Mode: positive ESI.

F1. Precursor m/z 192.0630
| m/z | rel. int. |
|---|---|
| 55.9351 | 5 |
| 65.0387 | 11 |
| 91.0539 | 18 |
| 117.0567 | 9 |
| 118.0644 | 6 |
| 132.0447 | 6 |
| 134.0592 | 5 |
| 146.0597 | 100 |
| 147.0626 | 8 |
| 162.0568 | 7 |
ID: Tentatively 5-hydroxyindole-3-acetic acid, O=C(O)Cc1c[nH]c2ccc(O)cc12 (C10H9NO3, [M+H]+). Class: Indoles and derivatives. Estimated probability 0.61. tR 3.4 min.
Annotated peaks: 65.0387 C5H5+; 91.0539 C7H7+; 118.0644 C8H8N+ (C2H2O3 lost); 132.0447 C8H6NO+ (C2H4O2 lost); 134.0592 C8H8NO+ (C2H2O2 lost); 146.0597 C9H8NO+ (CH2O2 lost)
Possible structures for C10H9NO3 [M+H]+ (probability): 5-hydroxyindole-3-acetic acid, O=C(O)Cc1c[nH]c2ccc(O)cc12: 0.61; other: 0.39

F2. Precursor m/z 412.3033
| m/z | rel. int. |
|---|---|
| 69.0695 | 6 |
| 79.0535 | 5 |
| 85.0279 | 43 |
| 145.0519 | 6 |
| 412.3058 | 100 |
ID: Ion formula C23H42NO5+; adduct and structure open. Class: Fatty Acyls. Estimated probability 0.92. tR 7.0 min.
Annotated peaks: 69.0695 C5H9+; 79.0535 C6H7+; 85.0279 C4H5O2+; 145.0519 C9H7NO+•; 412.3058 C23H42NO5+ precursor

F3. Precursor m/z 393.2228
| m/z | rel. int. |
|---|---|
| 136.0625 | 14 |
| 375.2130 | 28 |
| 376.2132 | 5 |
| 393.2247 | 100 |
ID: Tentative composition C20H34NaO6+. Estimated probability 0.55. tR 5.6 min.
Annotated peaks: 375.2130 C20H32NaO5+ (H2O lost); 393.2247 C20H34NaO6+ precursor
Possible structures for C20H34O6 [M+Na]+ (probability): 6-keto-PGF1a, CCCCCC(O)C=CC1C(O)CC(O)C1CC(=O)CCCCC(=O)O: 0.27; other: 0.73

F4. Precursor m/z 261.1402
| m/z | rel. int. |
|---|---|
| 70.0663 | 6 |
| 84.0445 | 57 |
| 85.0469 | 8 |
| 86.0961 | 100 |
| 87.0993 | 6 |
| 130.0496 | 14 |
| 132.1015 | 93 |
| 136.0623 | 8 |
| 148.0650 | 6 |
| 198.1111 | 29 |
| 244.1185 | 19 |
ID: By mass alone: 86.0961 C5H12N+. Possible markers: 86.0961 (leucine or isoleucine immonium). tR 3.4 min.

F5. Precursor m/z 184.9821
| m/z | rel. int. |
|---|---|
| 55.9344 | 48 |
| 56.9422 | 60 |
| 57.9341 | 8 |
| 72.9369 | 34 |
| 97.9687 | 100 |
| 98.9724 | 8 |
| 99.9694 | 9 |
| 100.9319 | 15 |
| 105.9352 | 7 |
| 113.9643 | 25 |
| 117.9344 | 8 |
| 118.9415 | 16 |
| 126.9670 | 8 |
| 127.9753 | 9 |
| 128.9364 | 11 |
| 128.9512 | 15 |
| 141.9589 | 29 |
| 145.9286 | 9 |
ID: Reads as inorganic or metal-containing ion. Estimated probability 0.80. tR 2.0 min.

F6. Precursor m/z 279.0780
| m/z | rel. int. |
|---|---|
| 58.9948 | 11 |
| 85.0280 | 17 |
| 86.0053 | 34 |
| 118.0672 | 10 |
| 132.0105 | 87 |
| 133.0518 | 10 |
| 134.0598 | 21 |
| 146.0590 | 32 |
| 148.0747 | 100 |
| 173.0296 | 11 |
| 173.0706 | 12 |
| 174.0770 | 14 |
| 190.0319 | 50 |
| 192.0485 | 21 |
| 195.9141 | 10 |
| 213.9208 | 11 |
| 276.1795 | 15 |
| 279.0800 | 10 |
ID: Tentatively O=C(O)C1CSC(Cc2c[nH]c3ccc(O)cc23)N1 (C13H14N2O3S, [M+H]+). Class: Carboxylic acids and derivatives. Estimated probability 0.65. tR 3.2 min.
Annotated peaks: 58.9948 C2H3S+; 85.0280 C4H5O2+; 86.0053 C3H4NS+; 132.0105 C4H6NO2S+; 133.0518 C8H7NO+•; 134.0598 C8H8NO+; 146.0590 C9H8NO+; 148.0747 C9H10NO+; 173.0296 C10H7NS+•; 173.0706 C10H9N2O+; 190.0319 C10H8NOS+ (C3H7NO2 lost); 192.0485 C10H10NOS+ (C3H5NO2 lost); 279.0800 C13H15N2O3S+ precursor
Possible structures for C13H14N2O3S [M+H]+ (probability): O=C(O)C1CSC(Cc2c[nH]c3ccc(O)cc23)N1: 0.65; other: 0.35

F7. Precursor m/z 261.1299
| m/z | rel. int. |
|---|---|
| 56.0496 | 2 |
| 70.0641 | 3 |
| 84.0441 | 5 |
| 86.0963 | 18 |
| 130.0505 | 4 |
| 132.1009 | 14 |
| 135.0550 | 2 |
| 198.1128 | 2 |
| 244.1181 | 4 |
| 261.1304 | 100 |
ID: By mass alone: 84.0441 C4H6NO+, 70.0641 C4H8N+, 56.0496 C3H6N+. Possible markers: 84.0441 (glutamate or glutamine fragment), 70.0641 (proline immonium). tR 3.4 min.

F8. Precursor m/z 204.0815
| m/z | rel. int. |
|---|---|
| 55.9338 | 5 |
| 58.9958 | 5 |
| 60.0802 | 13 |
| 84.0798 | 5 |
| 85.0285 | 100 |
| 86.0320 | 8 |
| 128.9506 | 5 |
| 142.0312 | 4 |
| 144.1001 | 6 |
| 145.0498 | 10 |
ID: By mass alone: 85.0285 C4H5O2+, 60.0802 C3H10N+. Possible markers: 85.0285 (the acylcarnitine marker). tR 1.3 min.

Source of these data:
Organism or sample type: Mus musculus
Acquired on: impact II
Method: reversed-phase C18, positive mode, Impact II QTOF
Material: lung
Study: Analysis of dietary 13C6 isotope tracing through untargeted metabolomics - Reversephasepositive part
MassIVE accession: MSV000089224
